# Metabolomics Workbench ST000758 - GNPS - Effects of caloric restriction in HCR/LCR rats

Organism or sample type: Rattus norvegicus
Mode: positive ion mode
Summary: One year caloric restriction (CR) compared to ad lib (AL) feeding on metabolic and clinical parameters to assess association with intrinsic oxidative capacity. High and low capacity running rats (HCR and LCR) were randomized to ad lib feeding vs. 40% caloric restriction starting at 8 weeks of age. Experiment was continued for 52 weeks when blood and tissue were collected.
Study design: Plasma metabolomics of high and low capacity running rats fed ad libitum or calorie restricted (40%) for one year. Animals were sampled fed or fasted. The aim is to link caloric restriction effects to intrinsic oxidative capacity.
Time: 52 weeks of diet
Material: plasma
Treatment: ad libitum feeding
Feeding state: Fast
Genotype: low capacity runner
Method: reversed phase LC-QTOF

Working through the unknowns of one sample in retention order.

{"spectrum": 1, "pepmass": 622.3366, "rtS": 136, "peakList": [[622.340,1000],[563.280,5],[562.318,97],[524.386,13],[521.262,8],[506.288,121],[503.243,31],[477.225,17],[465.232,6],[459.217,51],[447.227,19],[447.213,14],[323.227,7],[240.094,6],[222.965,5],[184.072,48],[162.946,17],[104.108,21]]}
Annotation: Neutral losses: C2H4O2 to 562.318. Low-mass fragments fit 104.108 C5H14NO+. Possible markers: 104.108 (choline).

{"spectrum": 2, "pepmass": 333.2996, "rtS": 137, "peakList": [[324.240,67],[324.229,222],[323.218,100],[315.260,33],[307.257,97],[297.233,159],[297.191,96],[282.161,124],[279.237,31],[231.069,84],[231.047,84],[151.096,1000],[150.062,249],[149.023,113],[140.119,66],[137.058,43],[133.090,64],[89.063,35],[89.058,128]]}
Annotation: Likely formula C19H40O4 ([M+H]+, ion C19H41O4+). Likely class: Organooxygen compounds. This scan alone may not settle the call. Estimated probability 0.91.
Possible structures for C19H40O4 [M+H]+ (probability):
  2-[2-(2-tridecoxyethoxy)ethoxy]ethanol, CCCCCCCCCCCCCOCCOCCOCCO (0.43)
  2-[2-[2-(11-methyldodecoxy)ethoxy]ethoxy]ethanol, CC(C)CCCCCCCCCCOCCOCCOCCO (0.03)
  2-[2-(2-tridecan-2-yloxyethoxy)ethoxy]ethanol, CCCCCCCCCCCC(C)OCCOCCOCCO (0.03)
  not listed (0.51)
Fragment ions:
  151.096 = C6H15O4+

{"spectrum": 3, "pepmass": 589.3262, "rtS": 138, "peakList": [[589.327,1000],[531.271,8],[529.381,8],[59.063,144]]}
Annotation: Tentative composition C35H45N2O6+. Another ion of the same compound would help confirm this.

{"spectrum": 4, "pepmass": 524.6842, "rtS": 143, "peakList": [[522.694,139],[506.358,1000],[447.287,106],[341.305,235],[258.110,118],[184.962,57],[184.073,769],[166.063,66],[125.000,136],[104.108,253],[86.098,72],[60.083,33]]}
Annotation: Low-mass fragments fit 104.108 C5H14NO+, 86.098 C5H12N+. Possible markers: 104.108 (choline).

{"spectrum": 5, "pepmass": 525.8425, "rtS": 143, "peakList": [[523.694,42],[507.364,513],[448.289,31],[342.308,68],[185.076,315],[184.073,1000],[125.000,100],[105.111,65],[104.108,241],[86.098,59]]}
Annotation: Low-mass fragments fit 104.108 C5H14NO+, 86.098 C5H12N+. Possible markers: 104.108 (choline).

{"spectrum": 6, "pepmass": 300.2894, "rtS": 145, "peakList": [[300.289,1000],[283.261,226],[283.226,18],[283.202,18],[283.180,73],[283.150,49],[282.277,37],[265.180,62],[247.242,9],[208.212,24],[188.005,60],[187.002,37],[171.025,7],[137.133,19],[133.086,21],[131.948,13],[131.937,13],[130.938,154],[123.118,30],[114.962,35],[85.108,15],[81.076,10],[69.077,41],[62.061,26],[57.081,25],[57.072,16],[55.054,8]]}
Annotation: Likely formula C18H37NO2 ([M+H]+, ion C18H38NO2+).

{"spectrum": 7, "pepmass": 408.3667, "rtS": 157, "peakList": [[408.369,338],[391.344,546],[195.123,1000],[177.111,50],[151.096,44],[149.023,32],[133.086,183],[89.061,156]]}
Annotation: Tentatively 2-[2-[2-(2-tetradecoxyethoxy)ethoxy]ethoxy]ethanol, CCCCCCCCCCCCCCOCCOCCOCCOCCO or a related isomer (C22H46O5, [M+NH4]+). Likely class: Organooxygen compounds. Estimated probability 0.51.
Possible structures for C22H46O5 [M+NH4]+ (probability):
  2-[2-[2-(2-tetradecoxyethoxy)ethoxy]ethoxy]ethanol, CCCCCCCCCCCCCCOCCOCCOCCOCCO (0.51)
  not listed (0.49)
Fragment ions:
  151.096 = C6H15O4+
  195.123 = C8H19O5+
  391.344 = C22H47O5+ (NH3 lost)
  408.369 = C22H50NO5+ precursor

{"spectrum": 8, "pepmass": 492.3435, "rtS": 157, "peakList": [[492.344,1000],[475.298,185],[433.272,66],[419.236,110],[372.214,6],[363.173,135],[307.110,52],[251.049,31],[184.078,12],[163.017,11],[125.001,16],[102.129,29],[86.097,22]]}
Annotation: Neutral losses: C3H9N to 433.272. Low-mass fragments fit 102.129 C6H16N+, 86.097 C5H12N+.

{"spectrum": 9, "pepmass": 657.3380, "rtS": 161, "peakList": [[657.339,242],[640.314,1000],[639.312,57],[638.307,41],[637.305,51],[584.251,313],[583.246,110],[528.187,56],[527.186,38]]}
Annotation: Neutral losses: NH3 to 640.314. Formula candidates: C39H44F3N4O2+ (score 0.46, explains 81%).

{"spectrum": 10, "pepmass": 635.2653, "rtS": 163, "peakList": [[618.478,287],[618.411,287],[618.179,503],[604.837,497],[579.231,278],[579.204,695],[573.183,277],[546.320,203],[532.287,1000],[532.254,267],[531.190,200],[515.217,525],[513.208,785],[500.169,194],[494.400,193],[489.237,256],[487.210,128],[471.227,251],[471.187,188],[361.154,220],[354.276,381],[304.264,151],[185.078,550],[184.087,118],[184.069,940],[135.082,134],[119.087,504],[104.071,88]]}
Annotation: Neutral losses: C4H8 to 579.204. Low-mass fragments fit 104.071 C4H10NO2+.

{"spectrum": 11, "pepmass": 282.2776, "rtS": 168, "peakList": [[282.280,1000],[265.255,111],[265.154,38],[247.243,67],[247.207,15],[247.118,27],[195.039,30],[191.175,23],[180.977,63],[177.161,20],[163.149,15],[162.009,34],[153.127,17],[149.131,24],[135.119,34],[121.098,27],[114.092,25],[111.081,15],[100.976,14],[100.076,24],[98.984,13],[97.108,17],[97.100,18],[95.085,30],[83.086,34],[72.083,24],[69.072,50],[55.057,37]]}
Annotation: Tentative composition C18H36NO+.

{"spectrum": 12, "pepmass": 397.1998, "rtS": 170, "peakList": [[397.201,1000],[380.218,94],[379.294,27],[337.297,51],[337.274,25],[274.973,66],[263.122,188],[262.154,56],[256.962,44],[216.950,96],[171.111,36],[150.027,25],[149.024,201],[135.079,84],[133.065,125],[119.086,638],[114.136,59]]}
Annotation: Likely formula C24H28O5 ([M+H]+, ion C24H29O5+). This scan alone may not settle the call. Estimated probability 0.72.
Fragment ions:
  119.086 = C9H11+
  133.065 = C9H9O+
  149.024 = C8H5O3+
  397.201 = C24H29O5+ precursor

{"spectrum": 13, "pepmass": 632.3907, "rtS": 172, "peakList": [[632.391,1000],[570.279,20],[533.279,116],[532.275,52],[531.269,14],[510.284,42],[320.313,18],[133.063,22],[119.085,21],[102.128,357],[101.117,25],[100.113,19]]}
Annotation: Low-mass fragments fit 119.085 C9H11+, 102.128 C6H16N+, 100.113 C6H14N+.

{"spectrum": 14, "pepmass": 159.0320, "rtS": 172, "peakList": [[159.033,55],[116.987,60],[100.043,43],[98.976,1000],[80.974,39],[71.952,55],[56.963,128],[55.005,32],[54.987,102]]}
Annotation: Reads as inorganic or metal-containing ion. Estimated probability 0.80.

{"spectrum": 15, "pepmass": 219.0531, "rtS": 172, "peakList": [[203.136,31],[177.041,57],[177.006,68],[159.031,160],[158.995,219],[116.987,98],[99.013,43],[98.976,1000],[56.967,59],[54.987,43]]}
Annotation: Reads as metal adduct ion. Estimated probability 0.60.

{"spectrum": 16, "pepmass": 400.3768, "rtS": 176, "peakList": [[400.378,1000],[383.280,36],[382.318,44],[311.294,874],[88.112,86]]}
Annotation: Tentative composition C24H50NO3+. This scan alone may not settle the call. Estimated probability 0.62.
Fragment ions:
  88.112 = C5H14N+
  311.294 = C20H39O2+ (C4H11NO lost)
  400.378 = C24H50NO3+ precursor

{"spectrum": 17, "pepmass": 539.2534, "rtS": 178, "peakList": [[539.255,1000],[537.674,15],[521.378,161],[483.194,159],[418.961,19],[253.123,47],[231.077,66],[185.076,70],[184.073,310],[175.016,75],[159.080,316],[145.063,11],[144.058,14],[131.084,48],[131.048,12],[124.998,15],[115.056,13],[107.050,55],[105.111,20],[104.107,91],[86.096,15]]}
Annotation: Neutral losses: C4H8 to 483.194. Low-mass fragments fit 107.050 C7H7O+, 104.107 C5H14NO+. Possible markers: 104.107 (choline).

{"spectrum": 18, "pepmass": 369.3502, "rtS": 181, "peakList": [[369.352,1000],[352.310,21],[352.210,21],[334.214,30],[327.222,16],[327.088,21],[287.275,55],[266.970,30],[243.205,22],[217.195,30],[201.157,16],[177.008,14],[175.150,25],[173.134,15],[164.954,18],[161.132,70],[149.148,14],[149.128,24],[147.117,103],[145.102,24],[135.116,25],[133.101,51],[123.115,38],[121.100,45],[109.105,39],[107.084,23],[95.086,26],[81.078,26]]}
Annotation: Ion formula C27H45+; adduct and structure open.

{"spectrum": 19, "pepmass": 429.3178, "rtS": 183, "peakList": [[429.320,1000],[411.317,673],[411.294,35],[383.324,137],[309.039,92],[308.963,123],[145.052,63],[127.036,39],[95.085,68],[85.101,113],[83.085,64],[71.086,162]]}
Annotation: Tentative composition C24H45O6+. This scan alone may not settle the call.
